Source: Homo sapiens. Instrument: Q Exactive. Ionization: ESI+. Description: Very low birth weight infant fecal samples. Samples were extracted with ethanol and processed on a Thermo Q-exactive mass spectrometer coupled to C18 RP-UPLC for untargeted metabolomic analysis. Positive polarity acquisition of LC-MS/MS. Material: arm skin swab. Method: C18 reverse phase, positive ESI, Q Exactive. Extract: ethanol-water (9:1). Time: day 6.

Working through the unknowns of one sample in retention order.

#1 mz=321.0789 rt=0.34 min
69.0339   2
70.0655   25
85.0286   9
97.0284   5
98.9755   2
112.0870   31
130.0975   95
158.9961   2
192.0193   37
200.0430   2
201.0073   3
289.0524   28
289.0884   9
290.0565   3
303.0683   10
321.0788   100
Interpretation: Mass differences fit H2O to 303.0683, CH4O to 289.0524. Fragments with one fitting formula: 85.0286 C4H5O2+, 70.0655 C4H8N+. Commonly read as 70.0655 (proline immonium), though other structures fit. No confident formula. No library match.

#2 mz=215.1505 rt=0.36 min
56.9653   3
70.0655   100 [C4H8N+]
71.0688   5
84.0446   3
86.0601   6 [C4H8NO+]
87.0443   2
95.0855   3
99.0442   3
104.1071   4 [C5H14NO+]
112.0870   100 [C5H10N3+]
113.0904   5
113.9637   8
128.9508   3
131.9740   3
146.9963   2
152.0706   4
156.1016   3
156.9809   3
158.0815   2
170.0447   2
172.9760   3
174.9915   16
184.0605   3
190.9855   3
193.0020   12
196.0604   2
196.1095   3
198.0752   3
198.1247   3
215.1513   15 [precursor]
Interpretation: Ion C9H19N4O2+, likely [M+H]+ of C9H18N4O2; structure open. (p = 0.78)

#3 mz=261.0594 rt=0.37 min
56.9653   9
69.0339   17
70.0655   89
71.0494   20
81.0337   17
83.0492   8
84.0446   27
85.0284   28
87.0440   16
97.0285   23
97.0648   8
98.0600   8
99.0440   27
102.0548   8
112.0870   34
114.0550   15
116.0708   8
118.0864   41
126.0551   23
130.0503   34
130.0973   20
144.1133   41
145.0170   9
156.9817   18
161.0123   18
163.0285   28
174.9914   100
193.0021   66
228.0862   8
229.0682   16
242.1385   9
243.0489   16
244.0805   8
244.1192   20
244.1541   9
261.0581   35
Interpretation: Mass differences fit H2O to 243.0489, C6H8O6 to 85.0284. Fragments with one fitting formula: 130.0503 C5H8NO3+, 126.0551 C6H8NO2+, 114.0550 C5H8NO2+, 102.0548 C4H8NO2+, 97.0285 C5H5O2+, 87.0440 C4H7O2+, 85.0284 C4H5O2+, 84.0446 C4H6NO+, 83.0492 C5H7O+, 81.0337 C5H5O+, 71.0494 C4H7O+, 70.0655 C4H8N+, 69.0339 C4H5O+. Commonly read as 84.0446 (glutamate or glutamine fragment), 70.0655 (proline immonium), though other structures fit. No confident formula. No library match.

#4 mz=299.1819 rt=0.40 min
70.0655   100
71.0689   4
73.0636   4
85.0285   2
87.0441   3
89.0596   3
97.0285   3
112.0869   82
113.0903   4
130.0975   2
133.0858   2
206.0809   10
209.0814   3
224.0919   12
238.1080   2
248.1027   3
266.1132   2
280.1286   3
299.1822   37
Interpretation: Fragments with one fitting formula: 112.0869 C5H10N3+, 70.0655 C4H8N+. Commonly read as 70.0655 (proline immonium), though other structures fit. No confident formula. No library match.

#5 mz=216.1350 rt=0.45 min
56.9653   2
70.0655   25 [C4H8N+]
71.0493   4
71.0688   2
81.0703   3
83.0494   3
85.0287   3
95.0492   4
95.0855   3
97.0648   3
99.0442   4
109.0286   2
109.0645   3
111.0440   6 [C6H7O2+]
112.0869   6 [C5H10N3+]
123.0802   3
127.0389   2
137.0595   2
139.0392   4
151.0754   3
152.0819   27 [C7H10N3O+ (C2H8O2 lost)]
153.0547   3
155.0703   5 [C8H11O3+ (CH7N3 lost)]
170.0927   2
173.0807   4
174.9914   6
181.0857   2
193.0014   4
198.1237   100 [C9H16N3O2+ (H2O lost)]
199.1270   11
216.1352   25 [precursor]
Interpretation: Ion C9H18N3O3+, likely [M+H]+ of C9H17N3O3; structure open. A better scan would help confirm this. (p = 0.77)

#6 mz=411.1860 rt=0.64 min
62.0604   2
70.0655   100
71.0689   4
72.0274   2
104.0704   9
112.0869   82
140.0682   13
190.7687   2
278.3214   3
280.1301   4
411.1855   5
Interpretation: Fragments with one fitting formula: 112.0869 C5H10N3+, 104.0704 C4H10NO2+, 70.0655 C4H8N+. Commonly read as 70.0655 (proline immonium), though other structures fit. No confident formula. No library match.

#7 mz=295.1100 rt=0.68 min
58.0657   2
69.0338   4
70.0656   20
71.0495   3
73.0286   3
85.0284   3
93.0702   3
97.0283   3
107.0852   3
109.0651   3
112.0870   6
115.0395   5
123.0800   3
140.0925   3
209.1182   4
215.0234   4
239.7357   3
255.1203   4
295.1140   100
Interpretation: Fragments with one fitting formula: 140.0925 C5H10N5+, 115.0395 C5H7O3+, 109.0651 C7H9O+, 107.0852 C8H11+, 93.0702 C7H9+, 85.0284 C4H5O2+, 73.0286 C3H5O2+, 71.0495 C4H7O+, 70.0656 C4H8N+, 69.0338 C4H5O+, 58.0657 C3H8N+. Commonly read as 70.0656 (proline immonium), though other structures fit. No confident formula. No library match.

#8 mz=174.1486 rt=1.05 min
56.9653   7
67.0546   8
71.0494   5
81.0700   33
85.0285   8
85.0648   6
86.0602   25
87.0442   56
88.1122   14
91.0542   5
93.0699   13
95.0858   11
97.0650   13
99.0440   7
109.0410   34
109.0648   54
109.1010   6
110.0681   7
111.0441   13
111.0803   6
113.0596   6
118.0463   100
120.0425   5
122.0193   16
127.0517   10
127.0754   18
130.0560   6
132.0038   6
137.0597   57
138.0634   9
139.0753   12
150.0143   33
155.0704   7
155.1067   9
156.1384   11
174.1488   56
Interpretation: Ion C9H20NO2+, likely [M+H]+ of C9H19NO2; structure open. Some main peaks are unassigned, so the spectrum may be mixed.

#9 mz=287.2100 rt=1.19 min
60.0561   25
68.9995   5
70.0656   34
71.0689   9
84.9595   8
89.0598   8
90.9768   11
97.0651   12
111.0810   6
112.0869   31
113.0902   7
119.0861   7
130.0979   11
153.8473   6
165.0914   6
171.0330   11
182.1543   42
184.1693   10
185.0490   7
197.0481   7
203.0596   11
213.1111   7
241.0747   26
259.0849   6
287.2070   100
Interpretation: Fragments with one fitting formula: 119.0861 C9H11+, 111.0810 C7H11O+, 97.0651 C6H9O+, 70.0656 C4H8N+. Commonly read as 70.0656 (proline immonium), though other structures fit. No confident formula. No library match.

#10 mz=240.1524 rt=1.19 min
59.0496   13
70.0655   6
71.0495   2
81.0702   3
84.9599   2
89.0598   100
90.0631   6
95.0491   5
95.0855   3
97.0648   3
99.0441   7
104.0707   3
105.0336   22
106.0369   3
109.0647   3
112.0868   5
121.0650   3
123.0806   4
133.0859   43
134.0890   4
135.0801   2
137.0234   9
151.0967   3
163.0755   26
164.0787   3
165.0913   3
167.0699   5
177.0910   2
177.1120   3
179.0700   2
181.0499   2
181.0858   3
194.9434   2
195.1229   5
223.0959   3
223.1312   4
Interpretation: [M+H]+ of C10H22O6, probably pentaethylene glycol, OCCOCCOCCOCCOCCO. What was isolated is the M+1 isotope of that ion. (p = 0.75)

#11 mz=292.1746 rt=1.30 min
69.0340   18 [C4H5O+]
70.0654   100 [C4H8N+]
81.0700   27 [C6H9+]
93.0696   25 [C7H9+]
95.0491   18 [C6H7O+]
99.0442   38 [C5H7O2+]
101.0598   28 [C5H9O2+]
105.0344   18 [C7H5O+]
109.0650   32 [C7H9O+]
111.0442   18 [C6H7O2+]
112.0868   30
123.0438   72 [C7H7O2+]
123.0803   25 [C8H11O+]
139.0391   95 [C7H7O3+]
151.0756   30 [C9H11O2+]
153.0916   21 [C9H13O2+]
161.0600   22 [C10H9O2+]
165.0557   19
179.1062   18 [C11H15O2+]
207.0643   20
221.1171   31 [C13H17O3+ (H9NO3 lost)]
227.0214   20
229.0371   21
239.1282   65 [C13H19O4+ (2 H2O + NH3 lost)]
250.9392   23
257.1024   21
Interpretation: Ion formula probably C13H26NO6+. A better scan would help confirm this. (p = 0.63)

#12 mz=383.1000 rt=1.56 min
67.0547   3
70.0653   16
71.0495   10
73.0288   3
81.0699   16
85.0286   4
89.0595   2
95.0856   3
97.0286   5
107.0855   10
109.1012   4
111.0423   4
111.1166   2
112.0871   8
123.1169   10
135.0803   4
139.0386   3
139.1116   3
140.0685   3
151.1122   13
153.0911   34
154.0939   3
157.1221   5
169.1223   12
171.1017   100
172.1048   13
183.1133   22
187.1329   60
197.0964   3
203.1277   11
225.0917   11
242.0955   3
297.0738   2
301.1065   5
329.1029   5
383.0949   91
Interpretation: Fragments with one fitting formula: 151.1122 C10H15O+, 123.1169 C9H15+, 107.0855 C8H11+, 81.0699 C6H9+, 71.0495 C4H7O+, 70.0653 C4H8N+. Commonly read as 70.0653 (proline immonium), though other structures fit. No confident formula. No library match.

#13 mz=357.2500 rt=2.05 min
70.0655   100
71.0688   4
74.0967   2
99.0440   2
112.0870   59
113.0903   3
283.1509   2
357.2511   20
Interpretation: Fragments with one fitting formula: 70.0655 C4H8N+. Commonly read as 70.0655 (proline immonium), though other structures fit. Tentative formulas, best first: C17H33N4O4+, score 0.20. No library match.

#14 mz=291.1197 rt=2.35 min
71.0495   11 [C4H7O+]
81.0701   23 [C6H9+]
85.0650   8 [C5H9O+]
93.0699   8 [C7H9+]
95.0492   6 [C6H7O+]
95.0856   11 [C7H11+]
99.0441   16 [C5H7O2+]
99.0803   5 [C6H11O+]
107.0855   10 [C8H11+]
109.0649   24 [C7H9O+]
109.1013   9 [C8H13+]
119.0854   9 [C9H11+]
121.1011   8 [C9H13+]
123.0441   7 [C7H7O2+]
123.0803   11 [C8H11O+]
125.0961   8 [C8H13O+]
131.0852   5 [C10H11+]
133.1012   8 [C10H13+]
135.0804   7 [C9H11O+]
137.0960   16 [C9H13O+]
138.0916   5
139.0389   12 [C7H7O3+]
139.0753   5 [C8H11O2+]
141.0909   7 [C8H13O2+]
145.1009   6 [C11H13+]
149.0963   8 [C10H13O+]
151.0754   5 [C9H11O2+]
155.1065   6 [C9H15O2+]
161.0959   5 [C11H13O+]
163.1118   7 [C11H15O+]
169.0857   5 [C9H13O3+]
179.1072   5 [C11H15O2+]
197.1173   15 [C11H17O3+ (C3H3NaO2 lost)]
257.1381   19
273.1851   6
291.1196   100 [precursor]
Interpretation: Ion C14H20NaO5+, likely [M+Na]+ of C14H20O5; structure open. A better scan would help confirm this. (p = 0.75)

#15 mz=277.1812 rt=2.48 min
59.0496   14 [C3H7O+]
67.0546   15 [C5H7+]
69.0702   11 [C5H9+]
71.0495   13 [C4H7O+]
81.0701   35 [C6H9+]
83.0856   13 [C6H11+]
93.0699   27 [C7H9+]
95.0856   20 [C7H11+]
97.0648   14 [C6H9O+]
99.0441   24 [C5H7O2+]
105.0699   12 [C8H9+]
107.0856   15 [C8H11+]
109.0649   11 [C7H9O+]
109.1012   66 [C8H13+]
111.0804   14 [C7H11O+]
119.0855   16 [C9H11+]
121.1012   19 [C9H13+]
123.0805   16 [C8H11O+]
123.1168   69 [C9H15+]
125.0597   87 [C7H9O2+]
125.0958   11 [C8H13O+]
133.1011   42 [C10H13+]
135.0804   10 [C9H11O+]
137.0961   24 [C9H13O+]
139.1117   16 [C9H15O+]
147.1167   16 [C11H15+]
149.0963   17 [C10H13O+]
151.1118   14 [C10H15O+]
159.1169   11 [C12H15+]
165.0912   18 [C10H13O2+]
169.1223   12 [C10H17O2+]
187.1329   76 [C10H19O3+ (C7H6 lost)]
203.1271   13
241.1416   15
243.1590   100
277.1790   25 [precursor]
Interpretation: Composition C17H25O3+; not identified further. (p = 1.00)

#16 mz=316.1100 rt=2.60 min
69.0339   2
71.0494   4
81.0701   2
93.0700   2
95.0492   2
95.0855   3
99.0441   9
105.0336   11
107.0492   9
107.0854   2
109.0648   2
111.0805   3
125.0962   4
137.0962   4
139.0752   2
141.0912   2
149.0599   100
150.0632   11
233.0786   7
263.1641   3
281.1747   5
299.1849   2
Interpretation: Fragments with one fitting formula: 99.0441 C5H7O2+. Tentative formulas, best first: C18H19ClNO2+, score 0.27. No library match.
